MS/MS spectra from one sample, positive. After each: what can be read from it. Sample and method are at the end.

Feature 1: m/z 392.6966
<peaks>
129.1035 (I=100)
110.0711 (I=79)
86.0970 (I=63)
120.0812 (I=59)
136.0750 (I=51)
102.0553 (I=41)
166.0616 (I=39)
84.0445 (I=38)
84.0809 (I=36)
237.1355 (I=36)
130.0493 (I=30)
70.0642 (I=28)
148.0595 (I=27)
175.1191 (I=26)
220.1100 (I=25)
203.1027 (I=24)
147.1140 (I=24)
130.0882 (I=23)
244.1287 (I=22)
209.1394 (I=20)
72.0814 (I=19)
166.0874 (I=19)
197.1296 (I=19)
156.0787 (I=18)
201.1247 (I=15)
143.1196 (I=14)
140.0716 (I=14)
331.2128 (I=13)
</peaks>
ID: Small ions: 166.0874 C9H12NO2+, 140.0716 C7H10NO2+, 130.0493 C5H8NO3+, 129.1035 C6H13N2O+, 120.0812 C8H10N+, 110.0711 C5H8N3+, 102.0553 C4H8NO2+, 86.0970 C5H12N+, 84.0809 C5H10N+, 84.0445 C4H6NO+, 72.0814 C4H10N+. Often a marker: 120.0812 (phenylalanine immonium), 110.0711 (histidine immonium), 86.0970 (leucine or isoleucine immonium); isomers are possible. RT 3.6 min.

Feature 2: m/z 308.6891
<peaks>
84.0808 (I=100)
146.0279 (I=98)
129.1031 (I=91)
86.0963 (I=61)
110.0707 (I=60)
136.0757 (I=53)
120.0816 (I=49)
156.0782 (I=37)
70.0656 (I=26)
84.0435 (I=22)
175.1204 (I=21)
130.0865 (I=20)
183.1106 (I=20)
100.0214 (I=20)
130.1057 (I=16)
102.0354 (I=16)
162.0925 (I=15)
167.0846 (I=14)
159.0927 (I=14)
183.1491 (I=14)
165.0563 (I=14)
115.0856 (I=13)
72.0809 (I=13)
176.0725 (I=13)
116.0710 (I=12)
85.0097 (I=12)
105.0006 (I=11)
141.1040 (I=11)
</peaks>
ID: Small ions: 86.0963 C5H12N+, 84.0808 C5H10N+, 72.0809 C4H10N+, 70.0656 C4H8N+. Often a marker: 86.0963 (leucine or isoleucine immonium), 84.0808 (lysine or pipecolate immonium), 70.0656 (proline immonium); isomers are possible. RT 3.7 min.

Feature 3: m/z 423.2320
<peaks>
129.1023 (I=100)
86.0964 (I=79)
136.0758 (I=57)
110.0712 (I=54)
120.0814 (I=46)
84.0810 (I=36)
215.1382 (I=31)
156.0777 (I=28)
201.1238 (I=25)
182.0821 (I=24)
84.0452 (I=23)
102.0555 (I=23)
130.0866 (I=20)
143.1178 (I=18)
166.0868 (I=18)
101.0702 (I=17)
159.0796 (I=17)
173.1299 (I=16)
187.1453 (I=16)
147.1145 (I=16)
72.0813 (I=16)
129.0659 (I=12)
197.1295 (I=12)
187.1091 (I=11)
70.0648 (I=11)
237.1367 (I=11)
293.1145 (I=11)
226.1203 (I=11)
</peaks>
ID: Small ions: 129.0659 C5H9N2O2+, 120.0814 C8H10N+, 110.0712 C5H8N3+, 102.0555 C4H8NO2+, 101.0702 C4H9N2O+, 86.0964 C5H12N+, 84.0810 C5H10N+, 84.0452 C4H6NO+, 72.0813 C4H10N+, 70.0648 C4H8N+. Often a marker: 120.0814 (phenylalanine immonium), 110.0712 (histidine immonium), 86.0964 (leucine or isoleucine immonium); isomers are possible. RT 3.7 min.

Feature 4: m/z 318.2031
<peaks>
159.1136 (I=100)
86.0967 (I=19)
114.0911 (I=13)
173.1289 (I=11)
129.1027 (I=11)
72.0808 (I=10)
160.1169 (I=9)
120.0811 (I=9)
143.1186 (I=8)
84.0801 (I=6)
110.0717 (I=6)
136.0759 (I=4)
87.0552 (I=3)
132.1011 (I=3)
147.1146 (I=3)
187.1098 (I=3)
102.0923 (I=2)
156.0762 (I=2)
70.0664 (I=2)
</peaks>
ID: [M+H]+ of C14H27N3O5; a weak lead is Ser-Val-Leu, CC(C)CC(NC(=O)C(NC(=O)C(N)CO)C(C)C)C(=O)O or something close to it. Likely class: Carboxylic acids and derivatives. Confidence 0.51. RT 3.7 min.
Chance of each structure for C14H27N3O5 [M+H]+: Ser-Val-Ile, CCC(C)C(NC(=O)C(NC(=O)C(N)CO)C(C)C)C(=O)O (0.20); Ser-Val-Leu, CC(C)CC(NC(=O)C(NC(=O)C(N)CO)C(C)C)C(=O)O (0.15); Ser-Leu-Val, CC(C)CC(NC(=O)C(N)CO)C(=O)NC(C(=O)O)C(C)C (0.07); none of these (0.58)
Assigned peaks: m/z 173.1289 C8H17N2O2+; m/z 159.1136 C7H15N2O2+; m/z 143.1186 C7H15N2O+; m/z 129.1027 C6H13N2O+; m/z 120.0811 C8H10N+; m/z 114.0911 C6H12NO+; m/z 110.0717 C5H8N3+; m/z 86.0967 C5H12N+; m/z 84.0801 C5H10N+; m/z 72.0808 C4H10N+

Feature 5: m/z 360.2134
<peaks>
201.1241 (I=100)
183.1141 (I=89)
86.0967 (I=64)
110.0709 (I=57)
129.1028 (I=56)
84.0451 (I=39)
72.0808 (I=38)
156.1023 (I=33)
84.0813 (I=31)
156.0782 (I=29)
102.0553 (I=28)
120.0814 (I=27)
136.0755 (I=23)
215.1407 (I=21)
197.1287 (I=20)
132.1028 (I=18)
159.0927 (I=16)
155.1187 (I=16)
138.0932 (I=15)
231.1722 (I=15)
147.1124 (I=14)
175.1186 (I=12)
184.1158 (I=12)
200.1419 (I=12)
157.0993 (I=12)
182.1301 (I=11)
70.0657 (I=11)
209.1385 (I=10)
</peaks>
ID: [M+H]+ of C16H29N3O6; a weak lead is Glu-Leu-Val, CC(C)CC(NC(=O)C(N)CCC(=O)O)C(=O)NC(C(=O)O)C(C)C or something close to it. Confidence 0.51. RT 3.7 min.
Assigned peaks: m/z 231.1722 C11H23N2O3+; m/z 215.1407 C10H19N2O3+; m/z 209.1385 C9H21O5+; m/z 201.1241 C9H17N2O3+; m/z 197.1287 C10H17N2O2+; m/z 183.1141 C9H15N2O2+; m/z 182.1301 C9H16N3O+; m/z 159.0927 C10H11N2+; m/z 156.1023 C8H14NO2+; m/z 155.1187 C8H15N2O+; m/z 147.1124 C6H15N2O2+; m/z 136.0755 C8H10NO+; m/z 132.1028 C6H14NO2+; m/z 129.1028 C6H13N2O+; m/z 120.0814 C8H10N+; m/z 110.0709 C5H8N3+; m/z 102.0553 C4H8NO2+; m/z 86.0967 C5H12N+; m/z 84.0813 C5H10N+; m/z 84.0451 C4H6NO+; m/z 72.0808 C4H10N+; m/z 70.0657 C4H8N+

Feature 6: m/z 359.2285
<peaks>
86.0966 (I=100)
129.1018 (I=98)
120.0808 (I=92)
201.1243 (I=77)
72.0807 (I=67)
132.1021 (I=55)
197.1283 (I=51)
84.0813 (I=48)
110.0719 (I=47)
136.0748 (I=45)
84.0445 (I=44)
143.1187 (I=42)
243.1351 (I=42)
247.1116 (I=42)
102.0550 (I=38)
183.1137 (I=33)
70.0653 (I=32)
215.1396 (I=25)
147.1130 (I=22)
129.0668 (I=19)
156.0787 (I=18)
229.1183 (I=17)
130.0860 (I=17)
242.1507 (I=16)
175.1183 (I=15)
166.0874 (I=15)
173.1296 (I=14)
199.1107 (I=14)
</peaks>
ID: Ion C16H31N4O5+, likely [M+H]+ of C16H30N4O5; structure open. A better scan would help confirm this. Confidence 0.75. RT 3.8 min.
Chance of each structure for C16H30N4O5 [M+H]+: Asn-Leu-Leu, CC(C)CC(NC(=O)C(CC(C)C)NC(=O)C(N)CC(N)=O)C(=O)O (0.21); none of these (0.79)
Assigned peaks: m/z 243.1351 C11H19N2O4+; m/z 242.1507 C11H20N3O3+; m/z 229.1183 C10H17N2O4+; m/z 215.1396 C10H19N2O3+; m/z 201.1243 C9H17N2O3+; m/z 197.1283 C10H17N2O2+; m/z 183.1137 C9H15N2O2+; m/z 173.1296 C8H17N2O2+; m/z 166.0874 C9H12NO2+; m/z 147.1130 C6H15N2O2+; m/z 143.1187 C7H15N2O+; m/z 136.0748 C6H8N4+•; m/z 132.1021 C6H14NO2+; m/z 130.0860 C6H12NO2+; m/z 129.1018 C6H13N2O+; m/z 129.0668 C5H9N2O2+; m/z 120.0808 C8H10N+; m/z 110.0719 C5H8N3+; m/z 102.0550 C4H8NO2+; m/z 86.0966 C5H12N+; m/z 84.0813 C5H10N+; m/z 84.0445 C4H6NO+; m/z 72.0807 C4H10N+; m/z 70.0653 C4H8N+

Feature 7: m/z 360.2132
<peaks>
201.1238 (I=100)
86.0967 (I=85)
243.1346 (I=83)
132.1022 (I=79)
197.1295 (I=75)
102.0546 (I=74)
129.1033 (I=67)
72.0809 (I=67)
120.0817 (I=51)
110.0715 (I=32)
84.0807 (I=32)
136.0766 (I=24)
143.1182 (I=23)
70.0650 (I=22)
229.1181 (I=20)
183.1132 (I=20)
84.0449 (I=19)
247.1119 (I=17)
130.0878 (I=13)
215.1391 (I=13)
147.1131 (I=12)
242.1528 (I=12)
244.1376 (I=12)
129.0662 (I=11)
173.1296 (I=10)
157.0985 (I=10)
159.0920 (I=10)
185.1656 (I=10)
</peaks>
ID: [M+H]+ of C16H29N3O6; a weak lead is Glu-Leu-Val, CC(C)CC(NC(=O)C(N)CCC(=O)O)C(=O)NC(C(=O)O)C(C)C or something close to it. Confidence 0.51. RT 3.8 min.
Chance of each structure for C16H29N3O6 [M+H]+: Val-Glu-Leu, CC(C)CC(NC(=O)C(CCC(=O)O)NC(=O)C(N)C(C)C)C(=O)O (0.11); Glu-Leu-Val, CC(C)CC(NC(=O)C(N)CCC(=O)O)C(=O)NC(C(=O)O)C(C)C (0.06); Val-Glu-Ile, CCC(C)C(NC(=O)C(CCC(=O)O)NC(=O)C(N)C(C)C)C(=O)O (0.06); Glu-Val-Leu, CC(C)CC(NC(=O)C(NC(=O)C(N)CCC(=O)O)C(C)C)C(=O)O (0.04); Glu-Ile-Val, CCC(C)C(NC(=O)C(N)CCC(=O)O)C(=O)NC(C(=O)O)C(C)C (0.03); none of these (0.70)
Assigned peaks: m/z 243.1346 C11H19N2O4+; m/z 229.1181 C10H17N2O4+; m/z 215.1391 C10H19N2O3+; m/z 201.1238 C9H17N2O3+; m/z 197.1295 C10H17N2O2+; m/z 185.1656 C10H21N2O+; m/z 183.1132 C9H15N2O2+; m/z 173.1296 C8H17N2O2+; m/z 159.0920 C10H11N2+; m/z 157.0985 C7H13N2O2+; m/z 147.1131 C6H15N2O2+; m/z 143.1182 C7H15N2O+; m/z 136.0766 C8H10NO+; m/z 132.1022 C6H14NO2+; m/z 129.1033 C6H13N2O+; m/z 129.0662 C5H9N2O2+; m/z 120.0817 C8H10N+; m/z 110.0715 C5H8N3+; m/z 102.0546 C4H8NO2+; m/z 86.0967 C5H12N+; m/z 84.0807 C5H10N+; m/z 84.0449 C4H6NO+; m/z 72.0809 C4H10N+; m/z 70.0650 C4H8N+

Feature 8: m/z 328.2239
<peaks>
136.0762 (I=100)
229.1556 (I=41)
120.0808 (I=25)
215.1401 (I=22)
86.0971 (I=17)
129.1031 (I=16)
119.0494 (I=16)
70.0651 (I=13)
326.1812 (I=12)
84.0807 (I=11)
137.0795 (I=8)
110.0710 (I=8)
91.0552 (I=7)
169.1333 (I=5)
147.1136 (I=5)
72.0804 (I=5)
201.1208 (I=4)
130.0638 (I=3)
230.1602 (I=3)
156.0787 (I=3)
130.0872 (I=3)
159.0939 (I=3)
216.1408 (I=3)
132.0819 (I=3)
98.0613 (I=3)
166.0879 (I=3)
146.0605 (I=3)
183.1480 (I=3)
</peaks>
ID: Ion C16H30N3O4+, likely [M+H]+ of C16H29N3O4; structure open. Confidence 0.90. RT 3.8 min.
Assigned peaks: m/z 229.1556 C11H21N2O3+ (C5H9NO lost); m/z 215.1401 C10H19N2O3+; m/z 169.1333 C9H17N2O+; m/z 147.1136 C6H15N2O2+; m/z 136.0762 C8H10NO+; m/z 129.1031 C6H13N2O+; m/z 120.0808 C8H10N+; m/z 119.0494 C8H7O+; m/z 110.0710 C5H8N3+; m/z 91.0552 C7H7+; m/z 86.0971 C5H12N+; m/z 84.0807 C5H10N+; m/z 72.0804 C4H10N+; m/z 70.0651 C4H8N+

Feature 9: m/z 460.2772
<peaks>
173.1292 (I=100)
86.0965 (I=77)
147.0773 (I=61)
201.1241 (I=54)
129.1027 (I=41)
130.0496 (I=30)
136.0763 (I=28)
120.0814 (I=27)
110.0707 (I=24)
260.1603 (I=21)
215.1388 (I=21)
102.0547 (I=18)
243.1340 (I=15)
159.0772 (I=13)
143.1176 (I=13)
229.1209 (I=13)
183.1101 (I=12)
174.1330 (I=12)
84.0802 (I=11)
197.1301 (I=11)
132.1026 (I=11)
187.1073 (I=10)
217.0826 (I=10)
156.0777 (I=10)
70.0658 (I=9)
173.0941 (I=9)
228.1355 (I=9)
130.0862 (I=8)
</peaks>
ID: Ion C20H38N5O7+, likely [M+H]+ of C20H37N5O7; structure open. Confidence 0.88. RT 3.8 min.
Assigned peaks: m/z 260.1603 C11H22N3O4+; m/z 243.1340 C11H19N2O4+; m/z 229.1209 C13H15N3O+•; m/z 228.1355 C10H18N3O3+; m/z 217.0826 C8H13N2O5+; m/z 215.1388 C10H19N2O3+; m/z 201.1241 C9H17N2O3+; m/z 187.1073 C8H15N2O3+; m/z 183.1101 C4H15N4O4+; m/z 173.1292 C8H17N2O2+; m/z 159.0772 C6H11N2O3+; m/z 156.0777 C6H10N3O2+; m/z 147.0773 C5H11N2O3+; m/z 143.1176 C7H15N2O+; m/z 136.0763 C8H10NO+; m/z 132.1026 C6H14NO2+; m/z 130.0862 C6H12NO2+; m/z 130.0496 C5H8NO3+; m/z 129.1027 C6H13N2O+; m/z 120.0814 C8H10N+; m/z 110.0707 C5H8N3+; m/z 102.0547 C4H8NO2+; m/z 86.0965 C5H12N+; m/z 84.0802 C5H10N+; m/z 70.0658 C4H8N+

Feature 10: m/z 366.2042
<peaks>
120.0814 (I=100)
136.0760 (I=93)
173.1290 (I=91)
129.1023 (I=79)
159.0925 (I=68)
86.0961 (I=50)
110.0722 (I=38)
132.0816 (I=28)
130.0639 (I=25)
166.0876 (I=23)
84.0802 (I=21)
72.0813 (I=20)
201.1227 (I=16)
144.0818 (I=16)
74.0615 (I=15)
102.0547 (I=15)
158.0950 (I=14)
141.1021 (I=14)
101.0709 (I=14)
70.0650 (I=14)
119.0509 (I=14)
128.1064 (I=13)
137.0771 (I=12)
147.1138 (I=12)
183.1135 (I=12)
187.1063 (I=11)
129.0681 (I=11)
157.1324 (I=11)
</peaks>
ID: Ion C18H28N3O5+, likely [M+H]+ of C18H27N3O5; structure open. Confidence 0.74. RT 3.9 min.
Assigned peaks: m/z 201.1227 C9H17N2O3+; m/z 183.1135 C9H15N2O2+; m/z 173.1290 C8H17N2O2+; m/z 166.0876 C9H12NO2+; m/z 159.0925 C10H11N2+; m/z 147.1138 C6H15N2O2+; m/z 144.0818 C10H10N+; m/z 141.1021 C7H13N2O+; m/z 136.0760 C8H10NO+; m/z 132.0816 C9H10N+; m/z 129.1023 C6H13N2O+; m/z 128.1064 C7H14NO+; m/z 120.0814 C8H10N+; m/z 110.0722 C5H8N3+; m/z 102.0547 C4H8NO2+; m/z 101.0709 C4H9N2O+; m/z 86.0961 C5H12N+; m/z 84.0802 C5H10N+; m/z 72.0813 C4H10N+; m/z 70.0650 C4H8N+

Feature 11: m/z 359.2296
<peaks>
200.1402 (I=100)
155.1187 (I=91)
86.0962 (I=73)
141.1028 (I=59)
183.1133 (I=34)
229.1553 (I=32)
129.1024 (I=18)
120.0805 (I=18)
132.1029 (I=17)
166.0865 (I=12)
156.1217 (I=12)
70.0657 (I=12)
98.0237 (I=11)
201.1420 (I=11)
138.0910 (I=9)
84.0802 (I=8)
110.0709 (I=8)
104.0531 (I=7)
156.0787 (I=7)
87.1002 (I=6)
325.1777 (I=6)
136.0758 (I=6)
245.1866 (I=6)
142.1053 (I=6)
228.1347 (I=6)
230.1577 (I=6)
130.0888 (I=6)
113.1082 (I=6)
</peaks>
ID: Ion C16H31N4O5+, likely [M+H]+ of C16H30N4O5; structure open. Likely class: Polypeptides. Confidence 0.97. RT 3.9 min.
Chance of each structure for C16H30N4O5 [M+H]+: Asn-Leu-Leu, CC(C)CC(NC(=O)C(CC(C)C)NC(=O)C(N)CC(N)=O)C(=O)O (0.30); none of these (0.70)
Assigned peaks: m/z 245.1866 C12H25N2O3+; m/z 229.1553 C11H21N2O3+; m/z 228.1347 C10H18N3O3+; m/z 200.1402 C9H18N3O2+; m/z 183.1133 C9H15N2O2+; m/z 166.0865 C9H12NO2+; m/z 155.1187 C8H15N2O+; m/z 141.1028 C7H13N2O+; m/z 138.0910 C8H12NO+; m/z 136.0758 C8H10NO+; m/z 132.1029 C6H14NO2+; m/z 129.1024 C6H13N2O+; m/z 120.0805 C8H10N+; m/z 113.1082 C6H13N2+; m/z 110.0709 C5H8N3+; m/z 98.0237 C4H4NO2+; m/z 86.0962 C5H12N+; m/z 84.0802 C5H10N+; m/z 70.0657 C4H8N+

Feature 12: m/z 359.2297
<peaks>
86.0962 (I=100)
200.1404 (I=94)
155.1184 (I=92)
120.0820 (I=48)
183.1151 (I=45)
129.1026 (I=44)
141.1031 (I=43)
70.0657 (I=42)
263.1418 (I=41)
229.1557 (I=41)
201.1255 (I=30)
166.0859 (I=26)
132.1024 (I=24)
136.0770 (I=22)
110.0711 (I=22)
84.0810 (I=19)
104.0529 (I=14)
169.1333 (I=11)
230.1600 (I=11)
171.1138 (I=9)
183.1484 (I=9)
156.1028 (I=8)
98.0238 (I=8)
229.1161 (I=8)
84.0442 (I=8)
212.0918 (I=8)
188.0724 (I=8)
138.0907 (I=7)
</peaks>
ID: [M+H]+ of C16H30N4O5; a weak lead is Asn-Ile-Leu, CCC(C)C(NC(=O)C(N)CC(N)=O)C(=O)NC(CC(C)C)C(=O)O or something close to it. Likely class: Polypeptides. Confidence 0.52. RT 4.0 min.
Assigned peaks: m/z 229.1557 C11H21N2O3+; m/z 212.0918 C10H14NO4+; m/z 200.1404 C9H18N3O2+; m/z 171.1138 C8H15N2O2+; m/z 169.1333 C9H17N2O+; m/z 166.0859 C9H12NO2+; m/z 156.1028 C8H14NO2+; m/z 155.1184 C8H15N2O+; m/z 141.1031 C7H13N2O+; m/z 136.0770 C8H10NO+; m/z 132.1024 C6H14NO2+; m/z 129.1026 C6H13N2O+; m/z 120.0820 C8H10N+; m/z 110.0711 C5H8N3+; m/z 98.0238 C4H4NO2+; m/z 86.0962 C5H12N+; m/z 84.0810 C5H10N+; m/z 84.0442 C4H6NO+; m/z 70.0657 C4H8N+

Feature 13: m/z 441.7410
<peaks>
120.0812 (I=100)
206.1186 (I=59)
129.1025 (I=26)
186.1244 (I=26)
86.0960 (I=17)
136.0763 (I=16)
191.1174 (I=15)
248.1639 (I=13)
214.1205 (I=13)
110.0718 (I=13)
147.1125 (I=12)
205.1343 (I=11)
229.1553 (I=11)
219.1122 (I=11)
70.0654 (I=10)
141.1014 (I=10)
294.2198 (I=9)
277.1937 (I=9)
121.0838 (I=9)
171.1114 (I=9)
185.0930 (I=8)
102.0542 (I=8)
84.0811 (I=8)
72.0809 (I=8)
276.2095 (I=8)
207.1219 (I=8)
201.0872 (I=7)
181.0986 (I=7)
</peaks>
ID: Small ions: 147.1125 C6H15N2O2+, 136.0763 C8H10NO+, 120.0812 C8H10N+, 102.0542 C4H8NO2+, 86.0960 C5H12N+, 84.0811 C5H10N+, 72.0809 C4H10N+, 70.0654 C4H8N+. Often a marker: 136.0763 (tyrosine immonium), 120.0812 (phenylalanine immonium), 86.0960 (leucine or isoleucine immonium); isomers are possible. RT 4.0 min.

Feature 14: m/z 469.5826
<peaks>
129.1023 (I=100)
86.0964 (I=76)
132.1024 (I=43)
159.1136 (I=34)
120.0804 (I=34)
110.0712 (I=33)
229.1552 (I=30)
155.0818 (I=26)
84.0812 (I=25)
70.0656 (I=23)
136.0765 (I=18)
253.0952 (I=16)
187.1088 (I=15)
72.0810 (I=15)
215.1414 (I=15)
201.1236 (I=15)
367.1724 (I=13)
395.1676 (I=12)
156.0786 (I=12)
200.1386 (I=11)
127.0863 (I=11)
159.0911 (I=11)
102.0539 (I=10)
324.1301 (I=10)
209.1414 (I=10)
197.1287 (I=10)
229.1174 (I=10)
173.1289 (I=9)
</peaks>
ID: Small ions: 136.0765 C8H10NO+, 132.1024 C6H14NO2+, 120.0804 C8H10N+, 110.0712 C5H8N3+, 86.0964 C5H12N+, 84.0812 C5H10N+, 72.0810 C4H10N+, 70.0656 C4H8N+. Often a marker: 136.0765 (tyrosine immonium), 120.0804 (phenylalanine immonium), 110.0712 (histidine immonium); isomers are possible. RT 4.0 min.

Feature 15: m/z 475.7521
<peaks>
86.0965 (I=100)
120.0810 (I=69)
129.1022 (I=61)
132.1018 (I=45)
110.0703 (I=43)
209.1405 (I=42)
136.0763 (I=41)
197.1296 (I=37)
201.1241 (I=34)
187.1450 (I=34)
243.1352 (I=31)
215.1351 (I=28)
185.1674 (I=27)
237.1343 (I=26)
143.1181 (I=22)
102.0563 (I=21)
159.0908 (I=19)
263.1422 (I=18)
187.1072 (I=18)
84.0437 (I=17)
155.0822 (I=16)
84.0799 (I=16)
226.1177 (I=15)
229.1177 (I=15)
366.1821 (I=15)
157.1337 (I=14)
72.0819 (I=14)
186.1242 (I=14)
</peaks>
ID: Small ions: 136.0763 C8H10NO+, 120.0810 C8H10N+, 86.0965 C5H12N+, 84.0437 C4H6NO+, 72.0819 C4H10N+. Often a marker: 136.0763 (tyrosine immonium), 120.0810 (phenylalanine immonium), 86.0965 (leucine or isoleucine immonium); isomers are possible. RT 4.1 min.

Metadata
Source: Rattus norvegicus
Mass spectrometer: impact
This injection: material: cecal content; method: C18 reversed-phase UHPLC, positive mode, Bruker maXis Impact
Keywords: GNPS, Metabolomics
